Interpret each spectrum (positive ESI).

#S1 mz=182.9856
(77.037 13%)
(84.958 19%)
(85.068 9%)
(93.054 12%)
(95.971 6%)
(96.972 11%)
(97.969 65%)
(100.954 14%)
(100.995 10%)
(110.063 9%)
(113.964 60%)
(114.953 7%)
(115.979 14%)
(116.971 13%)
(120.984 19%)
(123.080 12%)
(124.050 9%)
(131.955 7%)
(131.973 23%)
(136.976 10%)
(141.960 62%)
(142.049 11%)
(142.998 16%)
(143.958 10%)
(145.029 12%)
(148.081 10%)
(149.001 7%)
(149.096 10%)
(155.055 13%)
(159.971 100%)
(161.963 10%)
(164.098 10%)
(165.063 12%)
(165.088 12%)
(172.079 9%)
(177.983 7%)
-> Likely inorganic or metal-containing ion. A better scan would help confirm this. (p = 0.78). tR 1.6 min.

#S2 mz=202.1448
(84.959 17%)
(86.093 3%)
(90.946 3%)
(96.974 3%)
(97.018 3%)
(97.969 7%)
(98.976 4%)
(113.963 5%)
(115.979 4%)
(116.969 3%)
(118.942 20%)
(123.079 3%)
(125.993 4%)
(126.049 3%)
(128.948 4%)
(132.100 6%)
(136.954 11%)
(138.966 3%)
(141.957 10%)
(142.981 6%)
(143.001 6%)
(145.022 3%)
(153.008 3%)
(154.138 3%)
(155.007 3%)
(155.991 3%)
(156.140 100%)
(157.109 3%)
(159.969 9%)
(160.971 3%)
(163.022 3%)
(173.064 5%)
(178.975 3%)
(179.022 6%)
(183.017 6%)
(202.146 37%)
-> Mass differences fit CH2O2 to 156.140. Composition C10H20NO3+; not identified further. A better scan would help confirm this. tR 1.6 min.

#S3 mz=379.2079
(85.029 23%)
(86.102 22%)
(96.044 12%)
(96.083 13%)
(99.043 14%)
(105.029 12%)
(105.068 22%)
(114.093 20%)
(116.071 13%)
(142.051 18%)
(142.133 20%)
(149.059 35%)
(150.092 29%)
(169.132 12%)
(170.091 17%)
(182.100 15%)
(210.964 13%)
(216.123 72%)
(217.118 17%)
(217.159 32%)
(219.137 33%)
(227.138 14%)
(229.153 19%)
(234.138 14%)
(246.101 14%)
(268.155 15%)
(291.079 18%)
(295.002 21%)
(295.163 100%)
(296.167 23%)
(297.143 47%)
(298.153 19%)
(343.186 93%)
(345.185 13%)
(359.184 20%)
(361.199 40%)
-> Mass differences fit 2 H2O to 343.186. Best ion formula, uncertain: C16H31N2O8+. A better scan would help confirm this. (p = 0.78). tR 1.7 min.

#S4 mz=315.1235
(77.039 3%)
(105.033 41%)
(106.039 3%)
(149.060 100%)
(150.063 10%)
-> Tentatively Diethylene glycol dibenzoate, O=C(OCCOCCOC(=O)c1ccccc1)c1ccccc1 or a related isomer (C18H18O5, [M+H]+). A better scan would help confirm this. (p = 0.54). tR 1.7 min.
Structure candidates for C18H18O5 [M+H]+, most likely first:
  Diethylene glycol dibenzoate, O=C(OCCOCCOC(=O)c1ccccc1)c1ccccc1 0.39
  none of these 0.61

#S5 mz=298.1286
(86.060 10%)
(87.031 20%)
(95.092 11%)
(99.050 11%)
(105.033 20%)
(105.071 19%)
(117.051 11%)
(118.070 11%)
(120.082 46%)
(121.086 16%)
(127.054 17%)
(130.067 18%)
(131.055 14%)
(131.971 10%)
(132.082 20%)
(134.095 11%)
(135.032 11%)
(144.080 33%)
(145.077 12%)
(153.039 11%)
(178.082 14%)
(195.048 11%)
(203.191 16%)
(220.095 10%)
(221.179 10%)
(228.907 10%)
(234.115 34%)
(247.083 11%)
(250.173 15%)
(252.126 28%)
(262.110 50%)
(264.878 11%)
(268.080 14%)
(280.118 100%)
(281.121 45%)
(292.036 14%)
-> Mass differences fit H2O to 280.118. Composition C14H20NO6+; not identified further. tR 1.7 min.

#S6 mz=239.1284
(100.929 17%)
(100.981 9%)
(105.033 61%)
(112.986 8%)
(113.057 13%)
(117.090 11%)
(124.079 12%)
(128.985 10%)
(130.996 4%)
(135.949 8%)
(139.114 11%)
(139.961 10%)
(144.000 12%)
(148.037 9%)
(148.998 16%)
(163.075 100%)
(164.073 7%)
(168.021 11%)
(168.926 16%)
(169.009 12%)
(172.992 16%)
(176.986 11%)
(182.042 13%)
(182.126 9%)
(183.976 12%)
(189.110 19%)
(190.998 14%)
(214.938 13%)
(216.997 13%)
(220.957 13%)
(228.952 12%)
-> Best ion formula, uncertain: C13H19O4+. Much of the strong signal is not assigned to this ion. tR 1.7 min.

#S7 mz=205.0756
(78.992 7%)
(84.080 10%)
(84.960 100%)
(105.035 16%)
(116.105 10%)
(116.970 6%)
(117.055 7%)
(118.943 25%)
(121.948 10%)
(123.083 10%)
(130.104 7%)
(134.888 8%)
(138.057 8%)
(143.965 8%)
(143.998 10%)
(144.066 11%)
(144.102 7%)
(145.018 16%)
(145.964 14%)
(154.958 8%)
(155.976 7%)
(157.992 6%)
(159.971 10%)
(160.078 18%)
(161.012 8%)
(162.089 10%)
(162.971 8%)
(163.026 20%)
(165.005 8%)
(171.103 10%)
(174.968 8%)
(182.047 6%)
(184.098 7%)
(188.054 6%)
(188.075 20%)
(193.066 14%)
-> By mass alone: 144.102 C7H14NO2+, 144.066 C6H10NO3+. tR 1.7 min.

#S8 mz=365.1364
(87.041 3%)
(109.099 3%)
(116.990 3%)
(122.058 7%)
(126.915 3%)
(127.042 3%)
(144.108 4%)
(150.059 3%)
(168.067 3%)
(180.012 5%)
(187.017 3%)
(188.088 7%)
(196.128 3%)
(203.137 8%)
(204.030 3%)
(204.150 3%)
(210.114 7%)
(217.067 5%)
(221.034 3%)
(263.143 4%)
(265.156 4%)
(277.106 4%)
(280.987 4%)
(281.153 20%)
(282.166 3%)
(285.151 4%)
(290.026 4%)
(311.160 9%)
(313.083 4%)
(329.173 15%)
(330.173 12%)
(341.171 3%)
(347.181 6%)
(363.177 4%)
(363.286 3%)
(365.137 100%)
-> Best ion formula, uncertain: C20H22NaO5+. tR 1.8 min.

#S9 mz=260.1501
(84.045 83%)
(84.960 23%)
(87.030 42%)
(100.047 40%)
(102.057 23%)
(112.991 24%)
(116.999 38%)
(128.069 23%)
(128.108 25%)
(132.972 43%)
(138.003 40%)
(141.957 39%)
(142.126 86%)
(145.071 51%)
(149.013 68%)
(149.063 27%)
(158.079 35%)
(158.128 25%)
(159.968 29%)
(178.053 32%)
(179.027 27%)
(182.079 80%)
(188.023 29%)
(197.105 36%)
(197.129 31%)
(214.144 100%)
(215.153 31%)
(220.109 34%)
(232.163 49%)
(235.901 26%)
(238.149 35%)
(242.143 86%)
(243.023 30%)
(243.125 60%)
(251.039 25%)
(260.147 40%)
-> Mass differences fit CH2O2 to 214.144, C5H8O4 to 128.108. Composition C12H22NO5+; not identified further. Much of the strong signal is not assigned to this ion. tR 1.8 min.

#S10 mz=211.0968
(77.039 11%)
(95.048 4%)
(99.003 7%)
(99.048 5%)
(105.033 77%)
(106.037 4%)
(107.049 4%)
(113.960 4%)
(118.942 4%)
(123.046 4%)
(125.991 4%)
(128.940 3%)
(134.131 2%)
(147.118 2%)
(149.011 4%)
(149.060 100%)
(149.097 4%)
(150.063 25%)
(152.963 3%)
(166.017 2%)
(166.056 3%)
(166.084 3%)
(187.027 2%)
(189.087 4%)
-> [M+H]+ of C11H14O4, probably 2-(2-Hydroxyethoxy)ethyl benzoate, O=C(OCCOCCO)c1ccccc1. Likely class: Benzene and substituted derivatives. A better scan would help confirm this. (p = 0.77). tR 1.9 min.
Structure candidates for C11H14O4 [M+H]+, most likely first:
  2-(2-Hydroxyethoxy)ethyl benzoate, O=C(OCCOCCO)c1ccccc1 0.77
  none of these 0.23

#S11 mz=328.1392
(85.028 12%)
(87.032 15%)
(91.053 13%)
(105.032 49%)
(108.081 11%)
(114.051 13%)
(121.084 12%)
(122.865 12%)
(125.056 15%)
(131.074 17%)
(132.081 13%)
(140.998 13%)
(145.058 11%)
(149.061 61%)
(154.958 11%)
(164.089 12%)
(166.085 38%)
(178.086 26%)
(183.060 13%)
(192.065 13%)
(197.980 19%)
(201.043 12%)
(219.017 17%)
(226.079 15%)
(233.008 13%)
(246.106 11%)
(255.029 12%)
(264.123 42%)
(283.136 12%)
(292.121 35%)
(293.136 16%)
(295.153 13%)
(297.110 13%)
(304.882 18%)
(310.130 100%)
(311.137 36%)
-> Mass differences fit CH2O2 + H2O to 264.123. Best ion formula, uncertain: C15H22NO7+. tR 1.9 min.

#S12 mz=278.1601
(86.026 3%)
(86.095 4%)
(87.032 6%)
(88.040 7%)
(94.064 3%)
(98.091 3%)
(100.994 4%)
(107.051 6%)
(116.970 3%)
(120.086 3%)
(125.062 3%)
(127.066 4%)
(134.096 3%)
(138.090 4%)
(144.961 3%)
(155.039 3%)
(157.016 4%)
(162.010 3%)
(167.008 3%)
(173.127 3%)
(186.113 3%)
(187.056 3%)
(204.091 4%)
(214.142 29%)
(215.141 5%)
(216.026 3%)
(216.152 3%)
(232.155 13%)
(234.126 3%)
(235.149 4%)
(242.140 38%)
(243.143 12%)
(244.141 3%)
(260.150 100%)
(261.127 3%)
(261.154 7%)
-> Mass differences fit H2O to 260.150, 2 H2O to 242.140, CH2O2 to 232.155. Composition C12H24NO6+; not identified further. A better scan would help confirm this. (p = 0.92). tR 1.9 min.

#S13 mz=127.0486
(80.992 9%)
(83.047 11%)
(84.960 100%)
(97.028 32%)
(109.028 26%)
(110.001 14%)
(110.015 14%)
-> By mass alone: 97.028 C5H5O2+. tR 1.9 min.

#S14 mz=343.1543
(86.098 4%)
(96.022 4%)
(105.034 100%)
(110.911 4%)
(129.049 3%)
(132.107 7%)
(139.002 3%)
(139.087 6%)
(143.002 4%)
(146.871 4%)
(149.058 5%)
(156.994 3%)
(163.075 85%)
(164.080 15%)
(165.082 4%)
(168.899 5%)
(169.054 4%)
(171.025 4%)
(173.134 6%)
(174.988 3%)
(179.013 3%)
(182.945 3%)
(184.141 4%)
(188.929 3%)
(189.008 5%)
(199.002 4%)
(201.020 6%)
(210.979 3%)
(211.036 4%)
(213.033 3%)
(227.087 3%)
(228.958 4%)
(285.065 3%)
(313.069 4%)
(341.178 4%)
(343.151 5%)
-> Likely Di(propylene glycol) dibenzoate, CC(COCC(C)OC(=O)c1ccccc1)OC(=O)c1ccccc1 or a close isomer (C20H22O5, [M+H]+). (p = 0.74). tR 2.0 min.
Structure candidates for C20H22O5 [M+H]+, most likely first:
  Di(propylene glycol) dibenzoate, CC(COCC(C)OC(=O)c1ccccc1)OC(=O)c1ccccc1 0.44
  2-(2-benzoyloxypropoxy)propyl benzoate, CC(COC(=O)c1ccccc1)OCC(C)OC(=O)c1ccccc1 0.27
  3-(3-benzoyloxypropoxy)propyl benzoate, O=C(OCCCOCCCOC(=O)c1ccccc1)c1ccccc1 0.08
  3-(2-benzoyloxypropoxy)propyl benzoate, CC(COCCCOC(=O)c1ccccc1)OC(=O)c1ccccc1 0.04
  none of these 0.17

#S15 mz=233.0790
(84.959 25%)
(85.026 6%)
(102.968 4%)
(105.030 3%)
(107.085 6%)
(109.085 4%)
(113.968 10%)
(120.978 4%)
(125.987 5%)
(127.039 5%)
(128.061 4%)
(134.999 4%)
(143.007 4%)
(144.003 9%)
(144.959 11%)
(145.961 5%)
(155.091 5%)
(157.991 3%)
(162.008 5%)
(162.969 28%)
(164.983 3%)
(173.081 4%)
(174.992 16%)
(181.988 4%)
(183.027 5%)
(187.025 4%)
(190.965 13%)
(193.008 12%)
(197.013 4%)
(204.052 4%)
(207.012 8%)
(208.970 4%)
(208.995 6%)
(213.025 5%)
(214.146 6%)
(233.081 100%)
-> By mass alone: 127.039 C6H7O3+, 107.085 C8H11+. tR 2.0 min.

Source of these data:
Organism or sample type: Homo sapiens
Instrument: maXis
Preparation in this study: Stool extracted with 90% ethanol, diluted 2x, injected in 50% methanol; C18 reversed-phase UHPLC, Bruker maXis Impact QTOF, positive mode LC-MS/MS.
Sample: material: stool; extract: 90% ethanol; treatment: antibiotic use: Never; clinical group: rotavirus vaccine non-responder; cesarean delivery: Yes
Data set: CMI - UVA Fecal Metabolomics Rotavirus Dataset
Tags: CMI, GNPS, Fecal, Metabolomics
